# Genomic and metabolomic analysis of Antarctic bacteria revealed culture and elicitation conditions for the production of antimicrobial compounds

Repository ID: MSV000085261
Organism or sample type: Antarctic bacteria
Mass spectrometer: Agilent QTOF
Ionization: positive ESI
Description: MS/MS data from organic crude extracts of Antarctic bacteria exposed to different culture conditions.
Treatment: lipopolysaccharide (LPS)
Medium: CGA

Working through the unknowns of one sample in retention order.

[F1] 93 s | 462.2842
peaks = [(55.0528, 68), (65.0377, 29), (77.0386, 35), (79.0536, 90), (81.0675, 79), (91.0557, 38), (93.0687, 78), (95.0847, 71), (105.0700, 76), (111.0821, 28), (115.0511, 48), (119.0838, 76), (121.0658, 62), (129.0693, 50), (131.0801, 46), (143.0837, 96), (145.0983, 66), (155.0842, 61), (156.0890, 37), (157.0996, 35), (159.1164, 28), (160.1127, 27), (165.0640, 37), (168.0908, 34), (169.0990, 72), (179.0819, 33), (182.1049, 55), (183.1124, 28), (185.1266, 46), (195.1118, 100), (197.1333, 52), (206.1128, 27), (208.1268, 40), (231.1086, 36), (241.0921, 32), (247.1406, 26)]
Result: Best ion formula, uncertain: C26H40NO6+.
Peak assignments: 55.0528 = C4H7+; 65.0377 = C5H5+; 77.0386 = C6H5+; 79.0536 = C6H7+; 93.0687 = C7H9+; 95.0847 = C7H11+; 105.0700 = C8H9+; 119.0838 = C9H11+; 121.0658 = C8H9O+; 129.0693 = C10H9+; 143.0837 = C11H11+; 155.0842 = C12H11+; 157.0996 = C12H13+; 159.1164 = C12H15+; 160.1127 = C11H14N+; 169.0990 = C13H13+; 197.1333 = C15H17+

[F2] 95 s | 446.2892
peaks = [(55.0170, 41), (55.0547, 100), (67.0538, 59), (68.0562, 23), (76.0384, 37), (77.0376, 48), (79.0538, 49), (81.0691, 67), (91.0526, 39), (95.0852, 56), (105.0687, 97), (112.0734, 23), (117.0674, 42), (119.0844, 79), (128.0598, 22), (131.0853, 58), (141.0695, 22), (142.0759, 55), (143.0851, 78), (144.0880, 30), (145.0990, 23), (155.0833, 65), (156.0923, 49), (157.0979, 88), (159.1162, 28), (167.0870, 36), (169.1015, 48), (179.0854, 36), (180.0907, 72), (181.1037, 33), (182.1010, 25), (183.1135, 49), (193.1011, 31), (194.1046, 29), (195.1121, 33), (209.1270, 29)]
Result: Best ion formula, uncertain: C26H40NO5+. A better scan would help confirm this.
Peak assignments: 55.0170 = C3H3O+; 55.0547 = C4H7+; 67.0538 = C5H7+; 77.0376 = C6H5+; 79.0538 = C6H7+; 81.0691 = C6H9+; 91.0526 = C7H7+; 95.0852 = C7H11+; 105.0687 = C8H9+; 119.0844 = C9H11+; 131.0853 = C10H11+; 141.0695 = C11H9+; 143.0851 = C11H11+; 159.1162 = C12H15+; 169.1015 = C13H13+; 179.0854 = C14H11+; 182.1010 = C6H16NO5+; 193.1011 = C15H13+

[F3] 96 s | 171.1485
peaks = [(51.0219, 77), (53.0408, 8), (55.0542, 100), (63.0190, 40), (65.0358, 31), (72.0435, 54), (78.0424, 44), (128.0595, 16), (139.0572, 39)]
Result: Likely formula C9H18N2O ([M+H]+, ion C9H19N2O+). A better scan would help confirm this.
Structure candidates for C9H18N2O [M+H]+, most likely first: 6% O=NN1CCCCCCCCC1 (in silico); 4% 1-Cyclohexyl-3-ethylurea, CCNC(=O)NC1CCCCC1; 4% 3-Cyclohexyl-1,1-dimethylurea, CN(C)C(=O)NC1CCCCC1; 86% other
Peak assignments: 51.0219 = C4H3+ (loss of C5H16N2O); 55.0542 = C4H7+ (loss of C5H12N2O); 72.0435 = C3H6NO+ (loss of C6H13N)

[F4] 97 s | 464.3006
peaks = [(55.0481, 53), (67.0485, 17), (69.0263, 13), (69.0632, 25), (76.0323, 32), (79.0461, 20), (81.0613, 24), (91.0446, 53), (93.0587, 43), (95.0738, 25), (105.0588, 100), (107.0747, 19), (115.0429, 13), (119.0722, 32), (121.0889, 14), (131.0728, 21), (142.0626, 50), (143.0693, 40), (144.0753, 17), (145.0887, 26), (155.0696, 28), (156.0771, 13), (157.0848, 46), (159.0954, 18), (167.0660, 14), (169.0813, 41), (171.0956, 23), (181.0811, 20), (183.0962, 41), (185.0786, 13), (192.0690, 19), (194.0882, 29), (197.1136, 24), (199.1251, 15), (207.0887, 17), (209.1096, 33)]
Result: Best ion formula, uncertain: C26H42NO6+. Another ion of the same compound would help confirm this. Some main peaks are unassigned, so the spectrum may be mixed.

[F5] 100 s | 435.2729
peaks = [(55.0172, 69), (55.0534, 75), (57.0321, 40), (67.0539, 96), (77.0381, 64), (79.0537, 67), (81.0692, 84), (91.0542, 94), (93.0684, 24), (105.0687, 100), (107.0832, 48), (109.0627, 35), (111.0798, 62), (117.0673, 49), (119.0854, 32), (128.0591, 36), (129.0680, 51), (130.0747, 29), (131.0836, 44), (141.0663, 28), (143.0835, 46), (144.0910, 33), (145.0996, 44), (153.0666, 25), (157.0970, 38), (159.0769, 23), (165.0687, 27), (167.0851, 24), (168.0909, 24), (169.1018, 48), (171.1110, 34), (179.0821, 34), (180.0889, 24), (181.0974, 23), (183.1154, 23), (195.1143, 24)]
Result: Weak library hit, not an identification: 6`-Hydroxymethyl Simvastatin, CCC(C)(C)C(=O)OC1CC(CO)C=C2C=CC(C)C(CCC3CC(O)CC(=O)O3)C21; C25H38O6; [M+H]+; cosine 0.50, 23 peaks. No formula scored well. Low-mass fragments fit 119.0854 C9H11+, 91.0542 C7H7+, 57.0321 C3H5O+, 55.0534 C4H7+, 55.0172 C3H3O+. Often a marker: 91.0542 (benzyl or tropylium); isomers are possible.

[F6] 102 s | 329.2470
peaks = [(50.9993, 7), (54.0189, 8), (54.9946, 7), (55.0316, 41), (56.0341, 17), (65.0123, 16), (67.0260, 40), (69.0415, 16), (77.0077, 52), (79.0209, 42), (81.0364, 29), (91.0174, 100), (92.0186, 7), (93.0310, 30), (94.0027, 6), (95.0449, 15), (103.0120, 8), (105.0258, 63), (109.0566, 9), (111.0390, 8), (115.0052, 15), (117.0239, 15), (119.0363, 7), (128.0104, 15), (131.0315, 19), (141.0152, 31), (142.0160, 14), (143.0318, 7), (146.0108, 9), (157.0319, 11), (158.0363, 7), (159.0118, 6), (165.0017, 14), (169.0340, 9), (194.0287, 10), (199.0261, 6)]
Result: Composition C22H33O2+; not identified further. A better scan would help confirm this. Some main peaks are unassigned, so the spectrum may be mixed.

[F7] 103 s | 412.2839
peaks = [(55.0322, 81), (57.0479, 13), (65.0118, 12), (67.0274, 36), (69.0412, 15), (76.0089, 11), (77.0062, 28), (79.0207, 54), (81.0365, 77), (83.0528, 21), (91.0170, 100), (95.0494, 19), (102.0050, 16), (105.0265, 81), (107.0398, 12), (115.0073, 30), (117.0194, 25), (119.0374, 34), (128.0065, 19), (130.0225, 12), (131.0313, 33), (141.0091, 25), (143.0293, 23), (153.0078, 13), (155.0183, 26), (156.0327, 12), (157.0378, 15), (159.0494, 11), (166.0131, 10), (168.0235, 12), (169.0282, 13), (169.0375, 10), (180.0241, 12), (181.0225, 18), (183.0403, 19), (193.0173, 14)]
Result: Best ion formula, uncertain: C26H38NO3+. Another ion of the same compound would help confirm this. Some main peaks are unassigned, so the spectrum may be mixed.

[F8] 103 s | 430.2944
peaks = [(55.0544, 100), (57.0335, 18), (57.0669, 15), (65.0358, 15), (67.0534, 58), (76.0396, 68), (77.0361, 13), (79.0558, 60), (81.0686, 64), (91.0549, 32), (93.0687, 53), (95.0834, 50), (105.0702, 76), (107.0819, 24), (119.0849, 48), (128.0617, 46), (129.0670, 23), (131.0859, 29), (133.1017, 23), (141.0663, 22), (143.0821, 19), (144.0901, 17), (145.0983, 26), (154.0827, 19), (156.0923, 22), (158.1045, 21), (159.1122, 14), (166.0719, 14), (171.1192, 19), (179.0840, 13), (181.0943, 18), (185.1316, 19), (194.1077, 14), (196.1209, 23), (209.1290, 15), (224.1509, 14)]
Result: Best ion formula, uncertain: C26H40NO4+.
Peak assignments: 55.0544 = C4H7+; 57.0335 = C3H5O+; 67.0534 = C5H7+; 76.0396 = C2H6NO2+; 81.0686 = C6H9+; 91.0549 = C7H7+; 93.0687 = C7H9+; 105.0702 = C8H9+; 119.0849 = C9H11+; 131.0859 = C10H11+; 133.1017 = C10H13+; 179.0840 = C14H11+; 185.1316 = C14H17+

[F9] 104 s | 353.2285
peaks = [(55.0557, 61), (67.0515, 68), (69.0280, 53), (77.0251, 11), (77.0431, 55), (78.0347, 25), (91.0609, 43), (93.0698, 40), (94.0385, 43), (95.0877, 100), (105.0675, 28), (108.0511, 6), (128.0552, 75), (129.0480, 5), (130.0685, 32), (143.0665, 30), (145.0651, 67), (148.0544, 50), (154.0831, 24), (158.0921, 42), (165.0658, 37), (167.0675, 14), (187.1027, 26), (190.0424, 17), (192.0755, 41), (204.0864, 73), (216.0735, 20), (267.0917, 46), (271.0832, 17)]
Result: Best ion formula, uncertain: C20H33O5+. A better scan would help confirm this. Some main peaks are unassigned, so the spectrum may be mixed.

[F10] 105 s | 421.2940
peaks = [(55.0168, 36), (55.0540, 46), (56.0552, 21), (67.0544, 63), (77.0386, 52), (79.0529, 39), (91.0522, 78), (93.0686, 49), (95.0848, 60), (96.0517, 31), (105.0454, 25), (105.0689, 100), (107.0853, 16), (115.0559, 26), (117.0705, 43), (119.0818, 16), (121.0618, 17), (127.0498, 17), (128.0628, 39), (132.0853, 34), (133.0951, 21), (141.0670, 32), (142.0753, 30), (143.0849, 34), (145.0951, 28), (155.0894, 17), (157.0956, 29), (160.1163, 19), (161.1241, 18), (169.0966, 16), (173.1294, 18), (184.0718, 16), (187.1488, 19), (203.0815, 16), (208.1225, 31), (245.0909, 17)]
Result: Best ion formula, uncertain: C25H41O5+.
Peak assignments: 55.0168 = C3H3O+; 55.0540 = C4H7+; 67.0544 = C5H7+; 77.0386 = C6H5+; 79.0529 = C6H7+; 93.0686 = C7H9+; 95.0848 = C7H11+; 105.0689 = C8H9+; 107.0853 = C8H11+; 117.0705 = C9H9+; 143.0849 = C11H11+; 187.1488 = C14H19+

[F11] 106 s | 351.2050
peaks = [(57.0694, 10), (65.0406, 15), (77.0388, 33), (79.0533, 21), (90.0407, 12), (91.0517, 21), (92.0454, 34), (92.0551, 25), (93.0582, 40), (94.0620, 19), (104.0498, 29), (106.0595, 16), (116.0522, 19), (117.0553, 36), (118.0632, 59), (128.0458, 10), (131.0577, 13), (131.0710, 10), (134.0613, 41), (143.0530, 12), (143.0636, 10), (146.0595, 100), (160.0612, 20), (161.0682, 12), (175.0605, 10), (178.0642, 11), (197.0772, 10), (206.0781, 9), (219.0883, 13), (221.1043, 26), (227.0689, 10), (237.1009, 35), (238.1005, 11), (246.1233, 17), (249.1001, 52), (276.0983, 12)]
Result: Best ion formula, uncertain: C22H27N2O2+.
Peak assignments: 57.0694 = C4H9+; 77.0388 = C6H5+; 79.0533 = C6H7+; 104.0498 = C7H6N+; 118.0632 = C8H8N+; 146.0595 = C9H8NO+; 178.0642 = C13H8N+ (loss of C9H19NO2); 237.1009 = C15H13N2O+ (loss of C7H14O); 249.1001 = C16H13N2O+ (loss of C6H14O)

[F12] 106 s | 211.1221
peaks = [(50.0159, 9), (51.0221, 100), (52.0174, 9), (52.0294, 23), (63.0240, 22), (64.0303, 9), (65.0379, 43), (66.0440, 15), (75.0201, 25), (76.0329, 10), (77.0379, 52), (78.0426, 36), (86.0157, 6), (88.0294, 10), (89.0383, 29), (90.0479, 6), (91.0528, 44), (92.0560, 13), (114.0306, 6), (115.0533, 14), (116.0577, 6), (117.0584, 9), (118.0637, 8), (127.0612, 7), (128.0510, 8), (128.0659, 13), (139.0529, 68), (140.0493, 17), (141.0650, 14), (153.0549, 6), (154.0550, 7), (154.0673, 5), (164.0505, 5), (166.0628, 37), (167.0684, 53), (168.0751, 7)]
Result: Likely formula C14H14N2 ([M+H]+, ion C14H15N2+).
Structure candidates for C14H14N2 [M+H]+, most likely first: 7% N,N-diphenylaziridin-1-amine, c1ccc(N(c2ccccc2)N2CC2)cc1; 5% 2-ethenyl-1,1-diphenylhydrazine, C=CNN(c1ccccc1)c1ccccc1; 88% other
Peak assignments: 51.0221 = C4H3+ (loss of C10H12N2); 52.0174 = C3H2N+ (loss of C11H13N); 63.0240 = C5H3+ (loss of C9H12N2); 65.0379 = C5H5+ (loss of C9H10N2); 77.0379 = C6H5+ (loss of C8H10N2); 89.0383 = C7H5+ (loss of C7H10N2); 91.0528 = C7H7+ (loss of C7H8N2); 115.0533 = C9H7+ (loss of C5H8N2); 118.0637 = C8H8N+ (loss of C6H7N); 139.0529 = C11H7+ (loss of C3H8N2); 140.0493 = C10H6N+ (loss of C4H9N)

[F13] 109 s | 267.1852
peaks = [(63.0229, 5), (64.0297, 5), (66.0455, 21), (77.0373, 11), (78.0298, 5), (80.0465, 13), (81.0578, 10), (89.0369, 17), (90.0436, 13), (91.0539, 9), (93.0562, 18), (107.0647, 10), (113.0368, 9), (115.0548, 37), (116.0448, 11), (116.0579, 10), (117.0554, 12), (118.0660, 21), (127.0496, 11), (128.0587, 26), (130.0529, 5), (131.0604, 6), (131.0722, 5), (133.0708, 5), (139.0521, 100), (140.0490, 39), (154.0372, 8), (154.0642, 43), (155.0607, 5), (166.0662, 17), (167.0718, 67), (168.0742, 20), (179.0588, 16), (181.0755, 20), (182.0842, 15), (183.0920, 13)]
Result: Probably not a sample metabolite as such: calcium adduct ion, CaC14H29NO+.

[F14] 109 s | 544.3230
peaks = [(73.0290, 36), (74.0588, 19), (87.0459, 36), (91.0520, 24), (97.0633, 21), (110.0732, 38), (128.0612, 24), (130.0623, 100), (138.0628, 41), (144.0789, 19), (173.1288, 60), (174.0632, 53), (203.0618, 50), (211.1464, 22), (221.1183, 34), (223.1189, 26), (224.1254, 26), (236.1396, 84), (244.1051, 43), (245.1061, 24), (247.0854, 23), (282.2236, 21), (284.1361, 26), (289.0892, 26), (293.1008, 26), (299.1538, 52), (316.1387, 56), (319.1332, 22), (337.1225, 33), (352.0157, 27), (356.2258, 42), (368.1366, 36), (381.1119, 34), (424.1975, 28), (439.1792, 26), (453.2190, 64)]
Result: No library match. No formula scored well. Low-mass fragments fit 74.0588 C3H8NO+, 73.0290 C3H5O2+.

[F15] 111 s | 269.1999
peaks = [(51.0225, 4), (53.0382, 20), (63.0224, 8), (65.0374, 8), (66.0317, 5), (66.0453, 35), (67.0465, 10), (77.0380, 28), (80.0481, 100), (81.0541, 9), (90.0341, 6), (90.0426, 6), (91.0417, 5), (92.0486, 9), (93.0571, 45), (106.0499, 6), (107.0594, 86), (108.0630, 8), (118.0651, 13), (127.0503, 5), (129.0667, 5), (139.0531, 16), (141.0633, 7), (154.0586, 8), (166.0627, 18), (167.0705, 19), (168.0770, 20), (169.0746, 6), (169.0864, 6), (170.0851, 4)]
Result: Likely 6PPD, CC(C)CC(C)Nc1ccc(Nc2ccccc2)cc1 (C18H24N2, [M+H]+). Likely class: Organonitrogen compounds.
Structure candidates for C18H24N2 [M+H]+, most likely first: 87% 6PPD, CC(C)CC(C)Nc1ccc(Nc2ccccc2)cc1; 4% 4-N-hexan-2-yl-1-N-phenylbenzene-1,4-diamine, CCCCC(C)Nc1ccc(Nc2ccccc2)cc1; 9% other
Peak assignments: 51.0225 = C4H3+; 53.0382 = C4H5+; 63.0224 = C5H3+; 65.0374 = C5H5+; 77.0380 = C6H5+ phenyl; 80.0481 = C5H6N+ (loss of C13H19N); 90.0341 = C6H4N+ (loss of C12H21N); 92.0486 = C6H6N+ (loss of C12H19N); 107.0594 = C6H7N2+ (loss of C12H18); 118.0651 = C8H8N+ (loss of C10H17N); 139.0531 = C11H7+ (loss of C7H18N2)
